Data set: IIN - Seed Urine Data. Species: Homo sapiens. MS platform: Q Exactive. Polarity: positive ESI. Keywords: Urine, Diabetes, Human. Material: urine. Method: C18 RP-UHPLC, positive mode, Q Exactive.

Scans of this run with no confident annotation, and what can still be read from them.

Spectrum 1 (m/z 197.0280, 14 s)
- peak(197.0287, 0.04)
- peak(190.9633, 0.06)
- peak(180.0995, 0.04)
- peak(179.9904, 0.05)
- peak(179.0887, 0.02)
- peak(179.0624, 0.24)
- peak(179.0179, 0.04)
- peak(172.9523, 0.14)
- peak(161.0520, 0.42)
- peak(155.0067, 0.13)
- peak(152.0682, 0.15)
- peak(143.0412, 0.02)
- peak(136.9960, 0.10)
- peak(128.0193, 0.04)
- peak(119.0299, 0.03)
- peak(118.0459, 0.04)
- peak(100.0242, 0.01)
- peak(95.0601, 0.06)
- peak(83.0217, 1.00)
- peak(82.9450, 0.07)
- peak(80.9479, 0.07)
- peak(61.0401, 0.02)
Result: Losses from the precursor: HCl to 161.0520. No formula scored well. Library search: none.

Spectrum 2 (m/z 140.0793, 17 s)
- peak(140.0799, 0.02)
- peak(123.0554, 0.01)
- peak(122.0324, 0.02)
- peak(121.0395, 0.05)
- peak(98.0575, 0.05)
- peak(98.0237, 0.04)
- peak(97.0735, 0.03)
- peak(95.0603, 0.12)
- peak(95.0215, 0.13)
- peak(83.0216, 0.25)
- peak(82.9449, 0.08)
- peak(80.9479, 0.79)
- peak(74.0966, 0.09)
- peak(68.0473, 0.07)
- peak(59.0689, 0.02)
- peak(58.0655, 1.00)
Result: Likely formula C4H11N3O ([M+Na]+, ion C4H11N3NaO+). Estimated probability 0.71.
Structure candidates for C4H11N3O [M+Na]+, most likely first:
- [(ethylamino)methyl]urea, CCNCNC(N)=O 0.13
- 2,3-diaminobutanamide, CC(N)C(N)C(N)=O 0.10
- something else 0.77
Assigned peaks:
- 58.0655 = C3H8N+ (loss of CH3N2NaO)
- 68.0473 = C2H7NNa+ (loss of C2H4N2O)
- 95.0215 = C2H4N2NaO+ (loss of C2H7N)
- 98.0575 = C3H9NNaO+ (loss of CH2N2)
- 140.0799 = precursor

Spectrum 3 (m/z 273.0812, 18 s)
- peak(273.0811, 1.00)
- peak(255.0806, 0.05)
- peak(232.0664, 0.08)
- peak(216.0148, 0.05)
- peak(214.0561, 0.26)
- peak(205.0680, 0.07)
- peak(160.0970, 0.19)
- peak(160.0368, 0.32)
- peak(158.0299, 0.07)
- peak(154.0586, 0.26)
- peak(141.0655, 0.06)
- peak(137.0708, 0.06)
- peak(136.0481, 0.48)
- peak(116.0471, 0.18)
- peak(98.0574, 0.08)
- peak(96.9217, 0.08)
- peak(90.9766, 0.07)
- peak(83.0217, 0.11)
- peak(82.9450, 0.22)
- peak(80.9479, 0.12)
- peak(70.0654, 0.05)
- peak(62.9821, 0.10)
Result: Fragments with one fitting formula: 141.0655 C6H9N2O2+, 70.0654 C4H8N+. No formula scored well. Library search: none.

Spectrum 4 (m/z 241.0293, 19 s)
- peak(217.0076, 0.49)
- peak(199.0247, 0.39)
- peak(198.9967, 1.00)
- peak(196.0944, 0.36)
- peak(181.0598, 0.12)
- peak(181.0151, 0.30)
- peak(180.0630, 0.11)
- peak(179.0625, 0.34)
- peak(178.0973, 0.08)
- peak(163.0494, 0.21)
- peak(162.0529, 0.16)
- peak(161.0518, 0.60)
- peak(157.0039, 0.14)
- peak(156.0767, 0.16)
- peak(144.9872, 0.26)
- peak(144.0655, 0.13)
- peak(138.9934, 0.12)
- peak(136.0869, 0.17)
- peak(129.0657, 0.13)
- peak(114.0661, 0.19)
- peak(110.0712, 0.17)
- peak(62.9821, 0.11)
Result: No formula scored well. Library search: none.

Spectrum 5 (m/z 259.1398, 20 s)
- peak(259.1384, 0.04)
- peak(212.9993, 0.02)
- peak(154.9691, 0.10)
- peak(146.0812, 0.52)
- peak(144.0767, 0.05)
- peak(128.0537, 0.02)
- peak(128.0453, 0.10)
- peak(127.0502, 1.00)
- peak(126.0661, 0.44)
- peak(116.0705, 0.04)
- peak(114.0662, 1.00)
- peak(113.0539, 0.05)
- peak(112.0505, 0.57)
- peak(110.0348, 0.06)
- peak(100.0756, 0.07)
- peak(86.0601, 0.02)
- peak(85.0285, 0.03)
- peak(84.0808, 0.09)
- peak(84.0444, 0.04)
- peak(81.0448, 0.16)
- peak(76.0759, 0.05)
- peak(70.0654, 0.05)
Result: Likely formula C10H18N4O4 ([M+H]+, ion C10H19N4O4+). Estimated probability 0.82.
Assigned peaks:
- 70.0654 = C4H8N+
- 76.0759 = C3H10NO+
- 81.0448 = C4H5N2+
- 84.0808 = C5H10N+
- 100.0756 = C5H10NO+
- 110.0348 = C4H4N3O+
- 112.0505 = C4H6N3O+
- 114.0662 = C4H8N3O+
- 126.0661 = C5H8N3O+
- 127.0502 = C5H7N2O2+
- 128.0453 = C4H6N3O2+
- 144.0767 = C5H10N3O2+
- 146.0812 = C6H12NO3+
- 259.1384 = precursor

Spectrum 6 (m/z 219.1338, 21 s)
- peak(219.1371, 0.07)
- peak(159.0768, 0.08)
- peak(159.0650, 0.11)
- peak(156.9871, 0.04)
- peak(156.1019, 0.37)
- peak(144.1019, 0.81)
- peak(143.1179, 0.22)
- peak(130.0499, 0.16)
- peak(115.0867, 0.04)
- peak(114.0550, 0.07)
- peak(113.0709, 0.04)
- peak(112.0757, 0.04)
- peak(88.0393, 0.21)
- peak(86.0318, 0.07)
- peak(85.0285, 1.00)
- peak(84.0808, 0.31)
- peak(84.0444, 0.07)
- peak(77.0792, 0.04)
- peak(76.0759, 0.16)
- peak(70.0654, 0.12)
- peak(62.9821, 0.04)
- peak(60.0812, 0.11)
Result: Likely formula C9H18N2O4 ([M+H]+, ion C9H19N2O4+). Estimated probability 0.84.
Structure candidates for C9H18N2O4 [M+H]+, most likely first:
- [2-(2-aminoacetyl)oxy-3-carboxypropyl]-trimethylazanium, C[N+](C)(C)CC(CC(=O)[O-])OC(=O)CN (in silico) 0.13
- something else 0.87
Assigned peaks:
- 60.0812 = C3H10N+
- 70.0654 = C4H8N+
- 76.0759 = C3H10NO+
- 84.0444 = C4H6NO+
- 84.0808 = C5H10N+
- 85.0285 = C4H5O2+
- 88.0393 = C3H6NO2+
- 113.0709 = C5H9N2O+
- 114.0550 = C5H8NO2+
- 130.0499 = C5H8NO3+ (loss of C4H11NO)
- 143.1179 = C7H15N2O+ (loss of C2H4O3)
- 144.1019 = C7H14NO2+ (loss of C2H5NO2)
- 156.1019 = C8H14NO2+ (loss of CH5NO2)
- 159.0650 = C7H11O4+ (loss of C2H8N2)
- 159.0768 = C6H11N2O3+ (loss of C3H8O)

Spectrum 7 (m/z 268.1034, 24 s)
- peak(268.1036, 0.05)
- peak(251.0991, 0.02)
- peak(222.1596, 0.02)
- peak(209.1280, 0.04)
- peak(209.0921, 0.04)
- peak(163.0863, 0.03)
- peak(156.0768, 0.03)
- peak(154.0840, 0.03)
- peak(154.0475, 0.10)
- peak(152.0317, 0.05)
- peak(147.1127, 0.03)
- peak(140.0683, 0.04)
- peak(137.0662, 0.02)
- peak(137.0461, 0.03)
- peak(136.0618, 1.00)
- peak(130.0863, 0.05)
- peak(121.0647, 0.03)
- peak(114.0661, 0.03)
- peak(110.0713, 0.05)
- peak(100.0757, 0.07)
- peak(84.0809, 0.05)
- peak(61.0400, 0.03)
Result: [M+H]+ of C10H13N5O4; a weak lead is Adenosine, Nc1ncnc2c1ncn2C1OC(CO)C(O)C1O or something close to it. Estimated probability 0.56.
Structure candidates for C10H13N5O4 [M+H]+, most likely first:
- Adenosine, Nc1ncnc2c1ncn2C1OC(CO)C(O)C1O 0.40
- something else 0.60
Assigned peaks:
- 84.0809 = C5H10N+
- 100.0757 = C5H10NO+
- 110.0713 = C5H8N3+
- 130.0863 = C6H12NO2+
- 136.0618 = C5H6N5+
- 154.0475 = C5H6N4O2+•
- 268.1036 = precursor

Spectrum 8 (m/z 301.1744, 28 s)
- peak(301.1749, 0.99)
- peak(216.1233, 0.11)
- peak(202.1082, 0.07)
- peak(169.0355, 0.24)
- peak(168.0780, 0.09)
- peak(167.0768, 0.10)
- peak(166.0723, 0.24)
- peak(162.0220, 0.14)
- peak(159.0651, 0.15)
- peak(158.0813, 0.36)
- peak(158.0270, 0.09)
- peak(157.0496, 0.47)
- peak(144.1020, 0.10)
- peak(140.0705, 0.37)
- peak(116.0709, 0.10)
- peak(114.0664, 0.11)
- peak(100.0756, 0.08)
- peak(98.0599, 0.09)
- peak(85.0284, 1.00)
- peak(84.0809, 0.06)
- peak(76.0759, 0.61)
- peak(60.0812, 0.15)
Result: Ion formula probably C14H25N2O5+. Estimated probability 0.76.
Assigned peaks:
- 60.0812 = C3H10N+
- 76.0759 = C3H10NO+
- 84.0809 = C5H10N+
- 85.0284 = C4H5O2+
- 98.0599 = C5H8NO+
- 100.0756 = C5H10NO+
- 116.0709 = C5H10NO2+
- 140.0705 = C7H10NO2+
- 144.1020 = C7H14NO2+
- 157.0496 = C7H9O4+
- 158.0813 = C7H12NO3+
- 159.0651 = C7H11O4+
- 202.1082 = C9H16NO4+ (loss of C5H9NO)
- 216.1233 = C10H18NO4+ (loss of C4H7NO)
- 301.1749 = precursor
